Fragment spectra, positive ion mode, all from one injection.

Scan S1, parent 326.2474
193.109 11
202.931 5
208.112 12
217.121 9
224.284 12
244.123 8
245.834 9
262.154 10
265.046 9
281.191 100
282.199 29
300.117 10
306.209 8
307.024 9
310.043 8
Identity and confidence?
Tentative composition C22H32NO+. Retention 5.5 min.
Assigned peaks: 281.191: C20H25O+ (loss of C2H7N); 282.199: C20H26O+•

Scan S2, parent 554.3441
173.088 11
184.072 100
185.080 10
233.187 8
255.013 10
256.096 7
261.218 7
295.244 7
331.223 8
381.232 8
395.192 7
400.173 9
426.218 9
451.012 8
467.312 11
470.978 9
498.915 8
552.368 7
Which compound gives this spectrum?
Tentative composition C26H53NO9P+. Retention 5.7 min.
Assigned peaks: 184.072: C9H12O4+•; 185.080: C9H13O4+; 256.096: C15H14NO3+; 400.173: C15H31NO9P+ (loss of C11H22); 467.312: C23H48O7P+ (loss of C3H5NO2)

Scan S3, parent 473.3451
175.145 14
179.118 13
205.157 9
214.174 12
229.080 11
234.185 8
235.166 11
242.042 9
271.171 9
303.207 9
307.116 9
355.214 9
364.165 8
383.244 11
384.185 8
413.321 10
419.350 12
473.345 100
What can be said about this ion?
No confident formula. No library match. Retention 7.4 min.

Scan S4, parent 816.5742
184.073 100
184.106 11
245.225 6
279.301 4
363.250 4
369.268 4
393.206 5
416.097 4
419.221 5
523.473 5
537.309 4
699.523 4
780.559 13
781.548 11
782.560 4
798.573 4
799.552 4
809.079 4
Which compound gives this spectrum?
A weak lead: PC 36:3;O2, C44H82NO10P, [M+H]+. Retention 7.8 min.
Assigned peaks: 184.073: C5H15NO4P+; 245.225: C18H29+; 393.206: C25H29O4+; 523.473: C33H63O4+

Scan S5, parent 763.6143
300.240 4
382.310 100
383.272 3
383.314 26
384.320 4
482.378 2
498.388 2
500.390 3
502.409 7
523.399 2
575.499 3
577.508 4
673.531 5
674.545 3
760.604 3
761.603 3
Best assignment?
Tentative composition C52H79N2O2+. Another ion of the same compound would help confirm this. Retention 8.3 min.
Assigned peaks: 382.310: C26H40NO+; 577.508: C39H65N2O+ (loss of C13H14O); 673.531: C49H69O+ (loss of C3H10N2O)

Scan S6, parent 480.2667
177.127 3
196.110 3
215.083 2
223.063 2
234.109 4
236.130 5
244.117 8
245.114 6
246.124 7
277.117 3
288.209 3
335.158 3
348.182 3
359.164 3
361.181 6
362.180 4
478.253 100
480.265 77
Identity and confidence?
Candidate ion formulas, none certain: C22H39N3NaO7+ 0.08. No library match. Retention 8.3 min.

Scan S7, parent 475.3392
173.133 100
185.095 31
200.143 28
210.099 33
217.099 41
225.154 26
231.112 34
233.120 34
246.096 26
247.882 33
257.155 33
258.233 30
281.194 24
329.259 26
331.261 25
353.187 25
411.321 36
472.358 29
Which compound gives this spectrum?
Tentative composition C29H47O5+. This scan alone may not settle the call. Much of the strong signal is not assigned to this ion. Retention 8.5 min.

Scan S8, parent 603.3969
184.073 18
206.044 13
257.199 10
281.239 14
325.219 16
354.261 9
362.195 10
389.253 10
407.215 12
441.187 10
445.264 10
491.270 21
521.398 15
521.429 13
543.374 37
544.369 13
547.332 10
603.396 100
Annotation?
Mass differences fit C4H8 to 547.332, C2H4O2 to 543.374. No confident formula. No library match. Retention 8.6 min.

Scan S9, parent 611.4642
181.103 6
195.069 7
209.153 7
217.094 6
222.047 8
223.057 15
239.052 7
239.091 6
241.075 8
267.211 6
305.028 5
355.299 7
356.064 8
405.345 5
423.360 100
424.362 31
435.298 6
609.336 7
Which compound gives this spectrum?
Likely formula C39H62O5 ([M+H]+, ion C39H63O5+). Class: Prenol lipids. This scan alone may not settle the call. Retention 10.2 min.
Assigned peaks: 209.153: C13H21O2+; 239.091: C12H15O5+; 267.211: C20H27+; 355.299: C25H39O+; 423.360: C30H47O+ (loss of C9H16O4)

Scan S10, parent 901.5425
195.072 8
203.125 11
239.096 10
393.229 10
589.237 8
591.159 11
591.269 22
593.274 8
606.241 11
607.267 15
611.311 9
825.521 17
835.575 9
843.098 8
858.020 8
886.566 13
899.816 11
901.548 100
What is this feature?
Tentative composition C55H73N4O7+. This scan alone may not settle the call. Retention 11.1 min.

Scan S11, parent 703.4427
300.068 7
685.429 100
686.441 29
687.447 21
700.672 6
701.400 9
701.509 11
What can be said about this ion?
Candidate ion formulas, none certain: C40H63O10+ 0.60. If right, neutral C40H62O10, [M+H]+. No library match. Retention 11.3 min.

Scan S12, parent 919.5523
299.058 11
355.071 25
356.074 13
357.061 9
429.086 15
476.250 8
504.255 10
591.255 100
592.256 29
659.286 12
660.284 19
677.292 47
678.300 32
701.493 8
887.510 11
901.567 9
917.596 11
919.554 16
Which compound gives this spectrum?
Tentative composition C52H80NaO12+. Retention 11.7 min.
Assigned peaks: 299.058: C7H16NaO11+; 356.074: C15H16O10+•; 357.061: C18H13O8+; 591.255: C32H40NaO9+; 677.292: C36H46NaO11+; 678.300: C36H47NaO11+•; 919.554: C52H80NaO12+ (precursor)

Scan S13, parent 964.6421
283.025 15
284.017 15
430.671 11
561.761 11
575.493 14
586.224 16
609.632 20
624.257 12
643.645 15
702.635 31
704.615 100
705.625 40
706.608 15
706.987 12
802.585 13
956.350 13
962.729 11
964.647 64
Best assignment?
A weak lead: PI-Cer 42:0;O5, C48H96NO14P, [M+Na]+. Another ion of the same compound would help confirm this. Retention 12.2 min.
Assigned peaks: 586.224: C21H42NNaO14P+; 702.635: C43H85NNaO4+; 964.647: C48H96NNaO14P+ (precursor)

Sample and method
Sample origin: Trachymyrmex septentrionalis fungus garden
Instrument: maXis
Material: fungus garden
Method: C18 reversed phase, ESI, maXis Q-TOF
Extract: dichloromethane/methanol
Project: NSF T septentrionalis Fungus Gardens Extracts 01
